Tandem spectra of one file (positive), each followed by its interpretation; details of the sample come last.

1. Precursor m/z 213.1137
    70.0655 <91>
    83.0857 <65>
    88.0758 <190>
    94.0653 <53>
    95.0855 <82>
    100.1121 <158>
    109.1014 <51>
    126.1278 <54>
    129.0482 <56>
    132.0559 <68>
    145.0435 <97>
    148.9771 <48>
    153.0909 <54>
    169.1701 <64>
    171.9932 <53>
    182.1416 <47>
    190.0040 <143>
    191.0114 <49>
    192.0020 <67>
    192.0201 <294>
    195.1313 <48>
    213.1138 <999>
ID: Tentative composition C12H13N4+. This ion alone may not settle the call. RT 407 s.

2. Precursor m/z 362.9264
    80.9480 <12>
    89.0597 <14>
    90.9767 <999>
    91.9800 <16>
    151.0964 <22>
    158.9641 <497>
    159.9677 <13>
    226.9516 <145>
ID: Probably not a sample metabolite as such: salt cluster ion, C5H5O10Na6+. Confidence 0.94. RT 411 s.

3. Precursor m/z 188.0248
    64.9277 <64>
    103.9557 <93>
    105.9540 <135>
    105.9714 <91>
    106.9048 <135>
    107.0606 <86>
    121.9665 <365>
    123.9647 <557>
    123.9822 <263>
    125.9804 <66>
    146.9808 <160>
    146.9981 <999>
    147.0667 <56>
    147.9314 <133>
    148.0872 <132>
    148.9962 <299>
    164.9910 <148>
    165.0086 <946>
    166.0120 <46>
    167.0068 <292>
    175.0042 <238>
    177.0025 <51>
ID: Probably not a sample metabolite as such: iron adduct ion, FeC5H12N2O2+. Confidence 0.65. RT 411 s.

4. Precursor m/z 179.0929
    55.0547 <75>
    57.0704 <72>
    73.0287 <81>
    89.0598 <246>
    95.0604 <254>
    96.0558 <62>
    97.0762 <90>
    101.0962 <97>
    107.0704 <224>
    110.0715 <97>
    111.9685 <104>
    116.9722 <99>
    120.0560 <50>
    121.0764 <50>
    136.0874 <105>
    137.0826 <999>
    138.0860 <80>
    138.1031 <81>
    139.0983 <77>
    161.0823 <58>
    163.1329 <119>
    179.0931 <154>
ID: Ion C8H11N4O+, likely [M+H]+ of C8H10N4O; structure open. Confidence 0.86. RT 412 s.
Peak formulas, by exact mass: 179.0931: C8H11N4O+ precursor; 161.0823: C8H9N4+; 137.0826: C6H9N4+; 136.0874: C7H10N3+; 121.0764: C7H9N2+; 120.0560: C6H6N3+; 110.0715: C5H8N3+; 97.0762: C5H9N2+; 96.0558: C4H6N3+; 95.0604: C5H7N2+; 57.0704: C4H9+; 55.0547: C4H7+

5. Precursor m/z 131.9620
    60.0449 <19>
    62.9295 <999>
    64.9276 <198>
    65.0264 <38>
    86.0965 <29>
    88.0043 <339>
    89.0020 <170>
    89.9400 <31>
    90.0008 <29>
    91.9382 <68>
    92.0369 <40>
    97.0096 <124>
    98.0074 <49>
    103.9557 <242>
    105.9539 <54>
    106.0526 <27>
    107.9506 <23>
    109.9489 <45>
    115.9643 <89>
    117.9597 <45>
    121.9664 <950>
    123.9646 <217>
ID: Reads as inorganic or metal-containing ion. Confidence 0.80. RT 413 s.

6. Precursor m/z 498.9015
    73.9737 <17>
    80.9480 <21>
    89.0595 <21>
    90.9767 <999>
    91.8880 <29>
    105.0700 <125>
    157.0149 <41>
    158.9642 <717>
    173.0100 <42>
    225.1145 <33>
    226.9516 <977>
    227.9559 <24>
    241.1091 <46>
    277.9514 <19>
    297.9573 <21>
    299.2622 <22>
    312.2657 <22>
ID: Probably not a sample metabolite as such: salt cluster ion, C7H3O10F6Na6+. Confidence 0.96. RT 413 s.

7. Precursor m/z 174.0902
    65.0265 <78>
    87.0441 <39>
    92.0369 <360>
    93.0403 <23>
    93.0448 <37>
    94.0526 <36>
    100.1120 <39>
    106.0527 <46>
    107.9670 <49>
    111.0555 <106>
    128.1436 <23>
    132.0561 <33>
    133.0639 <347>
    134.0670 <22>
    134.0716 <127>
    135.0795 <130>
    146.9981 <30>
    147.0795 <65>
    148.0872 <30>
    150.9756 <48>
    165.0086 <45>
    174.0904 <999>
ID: Losses from the precursor: HCN to 147.0795. By mass alone: 134.0716 C7H8N3+, 132.0561 C7H6N3+, 100.1120 C6H14N+. No confident formula. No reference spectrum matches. RT 415 s.

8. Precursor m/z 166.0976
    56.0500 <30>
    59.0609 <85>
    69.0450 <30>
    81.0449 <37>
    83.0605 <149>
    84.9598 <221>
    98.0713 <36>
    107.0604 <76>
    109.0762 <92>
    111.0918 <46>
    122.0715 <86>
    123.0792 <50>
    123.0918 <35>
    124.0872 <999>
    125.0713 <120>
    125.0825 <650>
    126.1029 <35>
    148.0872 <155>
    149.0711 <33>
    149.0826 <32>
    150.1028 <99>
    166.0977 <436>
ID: Ion C8H12N3O+, likely [M+H]+ of C8H11N3O; structure open. Confidence 0.87. RT 415 s.
Structure candidates for C8H11N3O [M+H]+, most likely first: N-(2,5-dimethylpyrimidin-4-yl)acetamide, CC(=O)Nc1nc(C)ncc1C (in silico) 9%; CC(=O)Nc1cnc(C)nc1C (in silico) 4%; CC(=O)Nc1nc(C)cnc1C (in silico) 4%; other 83%
Peak formulas, by exact mass: 166.0977: C8H12N3O+ precursor; 148.0872: C8H10N3+; 125.0713: C6H9N2O+; 124.0872: C6H10N3+; 122.0715: C6H8N3+; 111.0918: C6H11N2+; 109.0762: C6H9N2+; 107.0604: C6H7N2+; 83.0605: C4H7N2+; 59.0609: C2H7N2+

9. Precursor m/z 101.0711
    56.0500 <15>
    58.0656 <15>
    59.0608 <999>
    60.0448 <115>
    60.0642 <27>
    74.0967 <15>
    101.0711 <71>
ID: Ion C4H9N2O+, likely [M+H]+ of C4H8N2O; structure open. Class: Carboxylic acids and derivatives. Confidence 0.82. RT 418 s.
Structure candidates for C4H8N2O [M+H]+, most likely first: N-(1-aminoethylidene)acetamide, CC(=O)N=C(C)N 20%; N-(methyliminomethyl)acetamide, CN=CNC(C)=O 5%; other 75%
Peak formulas, by exact mass: 101.0711: C4H9N2O+ precursor; 60.0448: C2H6NO+; 59.0608: C2H7N2+

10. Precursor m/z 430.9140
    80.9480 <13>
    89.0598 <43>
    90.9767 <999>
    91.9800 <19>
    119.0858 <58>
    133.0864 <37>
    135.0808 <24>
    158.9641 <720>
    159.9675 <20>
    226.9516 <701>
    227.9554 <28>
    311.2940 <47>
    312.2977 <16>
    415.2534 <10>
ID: Probably not a sample metabolite as such: salt cluster ion, C6H6O12Na7+. Confidence 0.84. RT 419 s.

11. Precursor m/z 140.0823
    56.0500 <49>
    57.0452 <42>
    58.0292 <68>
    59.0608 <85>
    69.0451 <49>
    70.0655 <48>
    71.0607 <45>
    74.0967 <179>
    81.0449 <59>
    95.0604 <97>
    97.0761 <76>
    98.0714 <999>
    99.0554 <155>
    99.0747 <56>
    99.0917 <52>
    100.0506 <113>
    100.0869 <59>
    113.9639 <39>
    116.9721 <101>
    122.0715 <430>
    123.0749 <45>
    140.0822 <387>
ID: Ion C6H10N3O+, likely [M+H]+ of C6H9N3O; structure open. Confidence 0.84. RT 420 s.
Peak formulas, by exact mass: 140.0822: C6H10N3O+ precursor; 122.0715: C6H8N3+; 100.0506: C3H6N3O+; 99.0554: C4H7N2O+; 98.0714: C4H8N3+; 97.0761: C5H9N2+; 95.0604: C5H7N2+; 81.0449: C4H5N2+; 71.0607: C3H7N2+; 70.0655: C4H8N+; 69.0451: C3H5N2+; 59.0608: C2H7N2+; 58.0292: C2H4NO+; 57.0452: C2H5N2+; 56.0500: C3H6N+

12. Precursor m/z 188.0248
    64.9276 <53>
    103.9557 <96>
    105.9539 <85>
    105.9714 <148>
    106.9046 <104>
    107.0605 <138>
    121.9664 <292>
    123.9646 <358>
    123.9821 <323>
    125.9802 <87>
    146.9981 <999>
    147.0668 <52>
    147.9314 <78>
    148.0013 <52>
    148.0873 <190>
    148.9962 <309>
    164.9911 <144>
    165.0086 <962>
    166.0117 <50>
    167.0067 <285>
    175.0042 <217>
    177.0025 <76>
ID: Probably not a sample metabolite as such: iron adduct ion, FeC5H12N2O2+. Confidence 0.65. RT 422 s.

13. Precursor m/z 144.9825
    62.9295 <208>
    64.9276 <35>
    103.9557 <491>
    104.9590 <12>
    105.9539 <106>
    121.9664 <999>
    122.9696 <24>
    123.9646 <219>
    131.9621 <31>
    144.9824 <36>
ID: Reads as inorganic or metal-containing ion. Confidence 0.80. RT 423 s.

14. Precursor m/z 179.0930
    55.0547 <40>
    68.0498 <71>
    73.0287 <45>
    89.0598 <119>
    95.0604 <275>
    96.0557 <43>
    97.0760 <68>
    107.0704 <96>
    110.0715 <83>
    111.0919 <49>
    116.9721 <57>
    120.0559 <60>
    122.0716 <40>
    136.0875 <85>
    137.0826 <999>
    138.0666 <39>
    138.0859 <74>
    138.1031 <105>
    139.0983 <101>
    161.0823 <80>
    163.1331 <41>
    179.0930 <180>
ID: Ion C8H11N4O+, likely [M+H]+ of C8H10N4O; structure open. Confidence 0.83. RT 423 s.
Peak formulas, by exact mass: 179.0930: C8H11N4O+ precursor; 161.0823: C8H9N4+; 137.0826: C6H9N4+; 136.0875: C7H10N3+; 120.0559: C6H6N3+; 111.0919: C6H11N2+; 110.0715: C5H8N3+; 97.0760: C5H9N2+; 96.0557: C4H6N3+; 95.0604: C5H7N2+; 68.0498: C4H6N+

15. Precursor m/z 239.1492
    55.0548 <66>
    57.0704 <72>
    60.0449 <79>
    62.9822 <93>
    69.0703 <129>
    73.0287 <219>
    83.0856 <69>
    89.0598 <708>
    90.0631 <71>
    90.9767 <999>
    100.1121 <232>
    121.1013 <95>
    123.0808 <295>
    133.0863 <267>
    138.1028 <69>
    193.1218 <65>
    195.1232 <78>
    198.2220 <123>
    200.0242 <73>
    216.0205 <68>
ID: The ion is C10H23O6+. Class: Organooxygen compounds. Confidence 0.99. RT 424 s.
Peak formulas, by exact mass: 195.1232: C8H19O5+; 133.0863: C6H13O3+; 123.0808: C8H11O+; 121.1013: C9H13+; 89.0598: C4H9O2+; 83.0856: C6H11+; 73.0287: C3H5O2+; 69.0703: C5H9+; 57.0704: C4H9+; 55.0548: C4H7+

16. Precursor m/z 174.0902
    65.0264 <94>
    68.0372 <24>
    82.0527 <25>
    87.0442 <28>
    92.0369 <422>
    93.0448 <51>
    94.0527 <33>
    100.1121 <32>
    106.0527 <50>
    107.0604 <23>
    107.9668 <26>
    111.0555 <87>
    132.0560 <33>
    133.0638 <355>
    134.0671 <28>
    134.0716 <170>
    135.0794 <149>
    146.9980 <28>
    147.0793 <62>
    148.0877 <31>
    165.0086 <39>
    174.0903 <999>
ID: Losses from the precursor: HCN to 147.0793. By mass alone: 134.0716 C7H8N3+, 132.0560 C7H6N3+, 107.0604 C6H7N2+, 100.1121 C6H14N+. No confident formula. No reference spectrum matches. RT 425 s.

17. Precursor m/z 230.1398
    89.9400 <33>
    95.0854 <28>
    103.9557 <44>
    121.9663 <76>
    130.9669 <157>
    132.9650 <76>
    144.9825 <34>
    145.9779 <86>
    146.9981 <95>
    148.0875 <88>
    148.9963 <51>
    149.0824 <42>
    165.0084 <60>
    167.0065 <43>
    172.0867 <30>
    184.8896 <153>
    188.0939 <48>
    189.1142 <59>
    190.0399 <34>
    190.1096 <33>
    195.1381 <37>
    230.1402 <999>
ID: Tentative composition C12H16N5+. A better scan would help confirm this. RT 429 s.

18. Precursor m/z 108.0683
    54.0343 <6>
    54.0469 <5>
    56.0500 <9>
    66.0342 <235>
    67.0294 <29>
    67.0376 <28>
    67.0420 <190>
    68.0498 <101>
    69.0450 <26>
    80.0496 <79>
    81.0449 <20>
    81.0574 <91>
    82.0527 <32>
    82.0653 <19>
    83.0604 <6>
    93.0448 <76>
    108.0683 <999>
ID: Losses from the precursor: HCN to 81.0574. By mass alone: 93.0448 C5H5N2+, 81.0449 C4H5N2+, 80.0496 C5H6N+, 69.0450 C3H5N2+, 68.0498 C4H6N+, 67.0294 C3H3N2+, 66.0342 C4H4N+. No confident formula. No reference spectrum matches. RT 431 s.

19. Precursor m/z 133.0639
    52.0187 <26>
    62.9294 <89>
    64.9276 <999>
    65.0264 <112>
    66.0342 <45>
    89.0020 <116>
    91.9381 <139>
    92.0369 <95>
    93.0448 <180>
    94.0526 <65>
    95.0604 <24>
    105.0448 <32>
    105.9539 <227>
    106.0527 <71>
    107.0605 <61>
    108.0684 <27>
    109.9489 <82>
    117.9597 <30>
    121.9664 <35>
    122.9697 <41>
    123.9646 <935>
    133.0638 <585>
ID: By mass alone: 93.0448 C5H5N2+. No confident formula. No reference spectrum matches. RT 432 s.

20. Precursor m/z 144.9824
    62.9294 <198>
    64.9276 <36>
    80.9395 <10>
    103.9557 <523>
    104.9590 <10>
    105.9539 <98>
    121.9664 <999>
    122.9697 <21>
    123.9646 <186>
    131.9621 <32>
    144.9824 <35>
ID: Reads as inorganic or metal-containing ion. Confidence 0.80. RT 433 s.

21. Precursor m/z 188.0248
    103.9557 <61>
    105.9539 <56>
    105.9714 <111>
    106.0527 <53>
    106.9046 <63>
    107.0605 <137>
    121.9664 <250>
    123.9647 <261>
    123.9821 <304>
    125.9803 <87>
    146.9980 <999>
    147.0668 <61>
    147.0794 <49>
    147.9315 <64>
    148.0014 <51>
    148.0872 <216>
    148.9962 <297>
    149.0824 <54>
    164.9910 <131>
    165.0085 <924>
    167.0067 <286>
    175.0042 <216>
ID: Probably not a sample metabolite as such: iron adduct ion, FeC5H12N2O2+. Confidence 0.65. RT 434 s.

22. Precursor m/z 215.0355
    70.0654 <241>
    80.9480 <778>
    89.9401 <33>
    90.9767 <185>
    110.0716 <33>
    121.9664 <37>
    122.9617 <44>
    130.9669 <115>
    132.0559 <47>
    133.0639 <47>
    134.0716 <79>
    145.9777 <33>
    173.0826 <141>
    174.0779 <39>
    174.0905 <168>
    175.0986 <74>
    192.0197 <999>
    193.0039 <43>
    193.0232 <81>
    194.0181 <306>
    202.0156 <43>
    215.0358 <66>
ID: Probably not a sample metabolite as such: iron adduct ion, FeC6H13N3O2+. A better scan would help confirm this. Confidence 0.84. RT 436 s.

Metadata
Acquired on: Q Exactive
Study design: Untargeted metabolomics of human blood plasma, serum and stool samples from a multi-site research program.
Run type: blank
Study: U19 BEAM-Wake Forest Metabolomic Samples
Tags: Serum, Plasma, Fecal
